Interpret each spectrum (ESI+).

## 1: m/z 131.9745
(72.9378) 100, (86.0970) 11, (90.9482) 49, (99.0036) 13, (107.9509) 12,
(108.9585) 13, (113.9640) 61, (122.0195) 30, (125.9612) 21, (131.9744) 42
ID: Likely inorganic or metal-containing ion. It comes off at 74 s.

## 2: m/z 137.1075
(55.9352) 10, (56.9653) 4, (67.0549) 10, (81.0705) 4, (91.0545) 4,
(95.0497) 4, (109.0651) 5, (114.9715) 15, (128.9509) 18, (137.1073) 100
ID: Tentative composition C8H13N2+. Possibly formed in the source. It comes off at 76 s.

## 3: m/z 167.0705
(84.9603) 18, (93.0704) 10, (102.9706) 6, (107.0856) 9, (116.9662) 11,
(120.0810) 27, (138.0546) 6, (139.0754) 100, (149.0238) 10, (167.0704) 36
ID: Mass differences fit CO to 139.0754. By mass alone: 107.0856 C8H11+, 93.0704 C7H9+. Formula candidates: C9H11O3+ 0.38. It comes off at 82 s.

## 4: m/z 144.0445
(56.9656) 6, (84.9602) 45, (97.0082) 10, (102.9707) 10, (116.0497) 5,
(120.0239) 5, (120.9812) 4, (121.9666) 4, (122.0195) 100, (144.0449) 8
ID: Tentative composition C9H6NO+. A better scan would help confirm this. Some main peaks are unassigned, so the spectrum may be mixed. It comes off at 90 s.

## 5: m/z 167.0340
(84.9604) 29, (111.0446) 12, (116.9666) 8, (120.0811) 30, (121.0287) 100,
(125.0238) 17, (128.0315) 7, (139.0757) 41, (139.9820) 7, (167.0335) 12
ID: Mass differences fit C2H2O to 125.0238, CH2O2 to 121.0287. By mass alone: 125.0238 C6H5O3+, 111.0446 C6H7O2+. It comes off at 93 s.

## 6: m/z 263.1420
(56.0503) 35 = C3H6N+, (61.0115) 7 = C2H5S+, (104.0533) 100 = C4H10NS+ loss of C7H13NO3, (116.0707) 12 = C5H10NO2+ loss of C6H13NOS, (120.0810) 20 = C8H10N+ loss of C3H13NO3S,
(155.8081) 7, (174.0967) 7, (188.0702) 6, (238.0400) 9, (263.1400) 14 = precursor
ID: C11H23N2O3S+; most likely C11H22N2O3S as [M+H]+. No structure assigned. Likely class: Carboxylic acids and derivatives. It comes off at 99 s.
Possible structures for C11H22N2O3S [M+H]+ (probability): methionylisoleucine, CCC(C)C(NC(=O)C(N)CCSC)C(=O)O 8% | Met-Leu, CSCCC(N)C(=O)NC(CC(C)C)C(=O)O 3% | none of these 89%

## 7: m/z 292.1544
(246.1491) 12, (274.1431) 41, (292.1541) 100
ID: Ion formula C16H22NO4+; adduct and structure open. A better scan would help confirm this. It comes off at 120 s.

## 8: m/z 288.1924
(70.0657) 9 = C4H8N+, (72.0815) 36 = C4H10N+, (86.0969) 21 = C5H12N+, (88.0399) 13 = C3H6NO2+, (96.0451) 7 = C5H6NO+ loss of C8H20N2O3,
(129.1024) 100 = C6H13N2O+ loss of C7H13NO3, (132.1022) 11 = C6H14NO2+ loss of C7H12N2O2, (156.0656) 16 = C7H10NO3+ loss of C6H16N2O, (157.0976) 16 = C7H13N2O2+ loss of C6H13NO2, (174.0760) 51 = C7H12NO4+ loss of C6H14N2
ID: C13H26N3O4+; most likely C13H25N3O4 as [M+H]+. No structure assigned. Another ion of the same compound would help confirm this. It comes off at 125 s.

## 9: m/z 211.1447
(56.9655) 6, (69.0707) 6 = C5H9+ loss of C6H10N2O2, (70.0657) 6 = C4H8N+ loss of C7H11NO2, (97.0765) 26 = C5H9N2+ loss of C6H10O2, (111.0445) 10 = C6H7O2+ loss of C5H12N2,
(180.0060) 7, (185.0488) 8, (194.1184) 29 = C11H16NO2+ loss of NH3, (203.0587) 20, (211.1446) 100 = precursor
ID: Tentative composition C11H19N2O2+. A better scan would help confirm this. It comes off at 128 s.

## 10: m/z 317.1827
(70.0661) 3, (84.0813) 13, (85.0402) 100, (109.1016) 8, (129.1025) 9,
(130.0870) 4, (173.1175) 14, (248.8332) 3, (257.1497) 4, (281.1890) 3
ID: By mass alone: 173.1175 C9H17O3+, 129.1025 C6H13N2O+, 109.1016 C8H13+, 85.0402 C3H5N2O+, 84.0813 C5H10N+. It comes off at 132 s.

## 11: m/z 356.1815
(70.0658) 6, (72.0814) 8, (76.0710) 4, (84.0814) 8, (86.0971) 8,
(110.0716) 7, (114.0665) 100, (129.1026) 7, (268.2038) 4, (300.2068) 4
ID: By mass alone: 129.1026 C6H13N2O+, 114.0665 C4H8N3O+, 110.0716 C5H8N3+. Formula candidates: C16H26N3O6+ 0.15. It comes off at 142 s.

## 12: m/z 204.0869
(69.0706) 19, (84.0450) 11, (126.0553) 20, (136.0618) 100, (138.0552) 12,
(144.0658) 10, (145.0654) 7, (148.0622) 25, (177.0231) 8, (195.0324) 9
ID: Ion formula C8H14NO5+; adduct and structure open. A better scan would help confirm this. It comes off at 146 s.

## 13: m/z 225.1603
(95.0861) 4 = C7H11+ loss of C5H10N2O2, (97.0654) 12 = C6H9O+ loss of C6H12N2O, (119.0858) 4 = C9H11+ loss of C3H10N2O2, (131.0494) 5, (133.1014) 5 = C10H13+ loss of C2H8N2O2,
(155.0814) 15 = C7H11N2O2+ loss of C5H10, (165.0908) 4 = C10H13O2+ loss of C2H8N2, (179.1060) 5 = C11H15O2+ loss of CH6N2, (207.1149) 5, (225.1601) 100 = precursor
ID: Tentative composition C12H21N2O2+. A better scan would help confirm this. It comes off at 148 s.

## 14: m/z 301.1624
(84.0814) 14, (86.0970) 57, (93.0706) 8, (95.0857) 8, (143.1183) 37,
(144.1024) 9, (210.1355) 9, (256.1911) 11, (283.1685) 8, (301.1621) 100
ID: By mass alone: 144.1024 C7H14NO2+, 143.1183 C7H15N2O+, 95.0857 C7H11+, 86.0970 C5H12N+. Possible markers: 86.0970 (leucine or isoleucine immonium). It comes off at 159 s.

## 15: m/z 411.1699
(70.0658) 13 = C4H8N+, (84.0812) 9 = C5H10N+, (100.1016) 6, (116.0710) 100 = C5H10NO2+, (120.0809) 8 = C8H10N+,
(159.1619) 6, (169.0437) 17 = C7H9N2OS+, (173.1292) 7 = C8H17N2O2+, (197.0379) 48, (268.1117) 11 = C12H18N3O2S+ loss of C6H9NO3
ID: C18H27N4O5S+; most likely C18H26N4O5S as [M+H]+. No structure assigned. Likely class: Polypeptides. A better scan would help confirm this. It comes off at 163 s.

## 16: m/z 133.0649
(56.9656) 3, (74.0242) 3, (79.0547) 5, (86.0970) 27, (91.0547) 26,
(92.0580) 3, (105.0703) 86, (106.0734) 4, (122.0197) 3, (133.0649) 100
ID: Mass differences fit CO to 105.0703, C2H2O to 91.0547. By mass alone: 105.0703 C8H9+, 91.0547 C7H7+, 86.0970 C5H12N+, 79.0547 C6H7+. Possible markers: 91.0547 (benzyl or tropylium), 86.0970 (leucine or isoleucine immonium). It comes off at 167 s.

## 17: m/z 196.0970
(81.0705) 4 = C6H9+ loss of C4H5NO3, (91.0548) 4 = C7H7+ loss of C3H7NO3, (95.0861) 3 = C7H11+ loss of C3H3NO3, (108.0812) 62 = C7H10N+ loss of C3H4O3, (111.0443) 3 = C6H7O2+ loss of C4H7NO,
(135.1170) 3, (136.0756) 15 = C8H10NO+ loss of C2H4O2, (150.0914) 3 = C9H12NO+ loss of CH2O2, (168.1022) 3 = C9H14NO2+ loss of CO, (196.0969) 100 = precursor
ID: C10H14NO3+; most likely C10H13NO3 as [M+H]+. No structure assigned. It comes off at 168 s.
Possible structures for C10H13NO3 [M+H]+ (probability): 3-(5-formyl-2,4-dimethyl-1H-pyrrol-3-yl)propanoic acid, Cc1[nH]c(C=O)c(C)c1CCC(=O)O 47% | 3-(2-formyl-4,5-dimethyl-1H-pyrrol-3-yl)propanoic acid, Cc1[nH]c(C=O)c(CCC(=O)O)c1C 4% | 3-(4-ethyl-5-formyl-1H-pyrrol-3-yl)propanoic acid, CCc1c(CCC(=O)O)c[nH]c1C=O 3% | 3-(3-formyl-2,4-dimethylpyrrol-1-yl)propanoic acid, Cc1cn(CCC(=O)O)c(C)c1C=O 3% | none of these 43%

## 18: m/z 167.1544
(84.9603) 13, (93.0704) 5 = C7H9+ loss of C3H10N2, (97.0764) 23 = C5H9N2+ loss of C5H10, (102.9705) 4, (107.0858) 16 = C8H11+ loss of C2H8N2,
(108.0811) 3 = C7H10N+ loss of C3H9N, (120.0809) 6, (121.1014) 8 = C9H13+ loss of CH6N2, (149.0962) 4, (167.1543) 100 = precursor
ID: Tentative composition C10H19N2+. It comes off at 169 s.

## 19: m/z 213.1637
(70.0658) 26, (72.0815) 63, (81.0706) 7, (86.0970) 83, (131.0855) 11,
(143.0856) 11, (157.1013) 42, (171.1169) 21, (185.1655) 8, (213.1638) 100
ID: Mass differences fit C3H6 to 171.1169, C4H8 to 157.1013. By mass alone: 171.1169 C13H15+, 157.1013 C12H13+, 143.0856 C11H11+, 131.0855 C10H11+. It comes off at 173 s.

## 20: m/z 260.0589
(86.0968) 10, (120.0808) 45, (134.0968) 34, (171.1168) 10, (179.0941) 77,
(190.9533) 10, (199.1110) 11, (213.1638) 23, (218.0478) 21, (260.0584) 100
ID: Mass differences fit C2H2O to 218.0478. Formula candidates: C10H14NO5S+ 0.55. The first would be C10H13NO5S as [M+H]+. Under C10H14NO5S+: fragment formulas: 218.0478 C8H12NO4S+, 134.0968 C9H12N+, 120.0808 C8H10N+. It comes off at 174 s.

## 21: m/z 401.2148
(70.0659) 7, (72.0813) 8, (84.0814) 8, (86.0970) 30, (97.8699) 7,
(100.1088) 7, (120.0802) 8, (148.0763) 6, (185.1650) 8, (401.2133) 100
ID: By mass alone: 86.0970 C5H12N+, 72.0813 C4H10N+. Possible markers: 86.0970 (leucine or isoleucine immonium). It comes off at 176 s.

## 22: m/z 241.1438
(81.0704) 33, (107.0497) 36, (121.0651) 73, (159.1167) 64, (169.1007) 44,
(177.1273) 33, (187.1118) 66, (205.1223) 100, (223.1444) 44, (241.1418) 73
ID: Mass differences fit 2 H2O to 205.1223, 3 H2O to 187.1118, CH2O2 + H2O to 177.1273. By mass alone: 121.0651 C8H9O+, 107.0497 C7H7O+, 81.0704 C6H9+. It comes off at 177 s.

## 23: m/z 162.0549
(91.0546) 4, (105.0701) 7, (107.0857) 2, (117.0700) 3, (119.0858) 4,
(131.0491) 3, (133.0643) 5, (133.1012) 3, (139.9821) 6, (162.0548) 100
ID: Tentative composition C9H8NO2+. It comes off at 184 s.

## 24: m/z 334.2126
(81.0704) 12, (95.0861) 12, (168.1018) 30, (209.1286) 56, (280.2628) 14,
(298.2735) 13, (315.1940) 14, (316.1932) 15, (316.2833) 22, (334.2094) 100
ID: By mass alone: 95.0861 C7H11+, 81.0704 C6H9+. It comes off at 184 s.

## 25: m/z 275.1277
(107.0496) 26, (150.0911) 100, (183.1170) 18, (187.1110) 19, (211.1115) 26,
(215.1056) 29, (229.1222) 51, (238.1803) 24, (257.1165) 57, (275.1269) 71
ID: Mass differences fit H2O to 257.1165, CH2O2 to 229.1222, CH2O2 + H2O to 211.1115. By mass alone: 107.0496 C7H7O+. It comes off at 186 s.

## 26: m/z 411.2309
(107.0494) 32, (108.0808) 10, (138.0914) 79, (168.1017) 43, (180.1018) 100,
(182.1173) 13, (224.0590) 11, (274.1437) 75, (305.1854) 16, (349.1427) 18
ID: By mass alone: 138.0914 C8H12NO+, 108.0808 C7H10N+, 107.0494 C7H7O+. Formula candidates: C21H35N2O4S+ 0.42. It comes off at 186 s.

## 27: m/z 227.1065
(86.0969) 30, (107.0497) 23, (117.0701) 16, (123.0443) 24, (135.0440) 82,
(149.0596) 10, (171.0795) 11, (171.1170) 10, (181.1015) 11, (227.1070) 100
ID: Mass differences fit CH2O2 to 181.1015, C6H6 to 149.0596. By mass alone: 171.1170 C13H15+, 123.0443 C7H7O2+, 117.0701 C9H9+, 107.0497 C7H7O+, 86.0969 C5H12N+. Possible markers: 86.0969 (leucine or isoleucine immonium). It comes off at 187 s.

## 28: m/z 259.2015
(84.0812) 12 = C5H10N+ loss of C8H17NO3, (86.0969) 100 = C5H12N+ loss of C8H15NO3, (91.0547) 30 = C7H7+ loss of C6H20N2O3, (146.1176) 32 = C7H16NO2+ loss of C6H11NO, (213.1264) 13,
(213.1633) 11, (223.1444) 25, (231.1485) 22, (241.1554) 16, (259.2043) 20 = precursor
ID: C13H27N2O3+; most likely C13H26N2O3 as [M+H]+. No structure assigned. Likely class: Carboxylic acids and derivatives. It comes off at 188 s.
Possible structures for C13H26N2O3 [M+H]+ (probability): Leu-leu-ome, COC(=O)C(CC(C)C)NC(=O)C(N)CC(C)C 14% | CCC(C)C(NC(=O)C(N)CC(C)C)C(=O)OC (in silico) 3% | none of these 83%

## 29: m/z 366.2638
(91.0549) 10 = C7H7+, (105.0701) 6 = C8H9+, (117.0702) 5 = C9H9+, (121.0654) 5 = C8H9O+, (145.1017) 6 = C11H13+,
(244.1920) 10 = C13H26NO3+ loss of C8H10O, (312.2325) 12 = C21H30NO+ loss of 3 H2O, (330.2437) 15 = C21H32NO2+ loss of 2 H2O, (348.2523) 18, (366.2651) 100 = precursor
ID: C21H36NO4+; most likely C21H35NO4 as [M+H]+. No structure assigned. It comes off at 192 s.

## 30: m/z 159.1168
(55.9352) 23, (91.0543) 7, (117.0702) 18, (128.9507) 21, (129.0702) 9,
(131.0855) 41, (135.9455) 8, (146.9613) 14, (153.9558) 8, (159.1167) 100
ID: Ion formula C12H15+; adduct and structure open. Possibly formed in the source. It comes off at 193 s.

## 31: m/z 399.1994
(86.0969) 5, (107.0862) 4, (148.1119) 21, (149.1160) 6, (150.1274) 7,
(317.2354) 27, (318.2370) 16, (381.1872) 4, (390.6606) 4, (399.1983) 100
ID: By mass alone: 148.1119 C10H14N+, 86.0969 C5H12N+. Possible markers: 86.0969 (leucine or isoleucine immonium). It comes off at 195 s.

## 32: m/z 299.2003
(105.0702) 16 = C8H9+ loss of C12H18O2, (107.0493) 47 = C7H7O+ loss of C13H20O, (131.0858) 17 = C10H11+ loss of C10H16O2, (145.0649) 17 = C10H9O+ loss of C10H18O, (159.1165) 15 = C12H15+ loss of C8H12O2,
(197.1324) 25 = C15H17+ loss of C5H10O2, (253.1952) 60 = C19H25+ loss of CH2O2, (263.1065) 43, (281.1170) 54, (299.2004) 100 = precursor
ID: Tentative composition C20H27O2+. It comes off at 196 s.

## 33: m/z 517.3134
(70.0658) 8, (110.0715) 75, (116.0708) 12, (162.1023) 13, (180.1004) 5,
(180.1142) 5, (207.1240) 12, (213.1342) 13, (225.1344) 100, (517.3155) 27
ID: By mass alone: 116.0708 C5H10NO2+, 110.0715 C5H8N3+. Possible markers: 110.0715 (histidine immonium). It comes off at 198 s.

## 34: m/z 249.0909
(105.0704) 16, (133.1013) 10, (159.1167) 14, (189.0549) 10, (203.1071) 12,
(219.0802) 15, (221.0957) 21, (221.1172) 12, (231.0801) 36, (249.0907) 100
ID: Tentative composition C17H13O2+. It comes off at 200 s.

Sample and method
Source: Rattus norvegicus
Acquired on: Q Exactive
Study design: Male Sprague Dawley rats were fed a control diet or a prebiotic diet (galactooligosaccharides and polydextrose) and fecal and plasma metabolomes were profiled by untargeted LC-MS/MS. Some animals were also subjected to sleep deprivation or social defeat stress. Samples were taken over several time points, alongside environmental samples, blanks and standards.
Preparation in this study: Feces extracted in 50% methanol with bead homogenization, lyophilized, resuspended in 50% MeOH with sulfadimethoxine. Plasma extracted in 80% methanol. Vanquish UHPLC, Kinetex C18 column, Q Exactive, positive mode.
Run details: method: C18 reverse phase, positive mode, Q Exactive; treatment: prebiotic diet (GOS and polydextrose); strain: Sprague Dawley; extract: methanol-water methanol-water (1:1); material: feces; time: time point 2; latitude and longitude as deposited: 42.06 N, 87.67 W
Data set: ONR Primary - Stool and Plasma
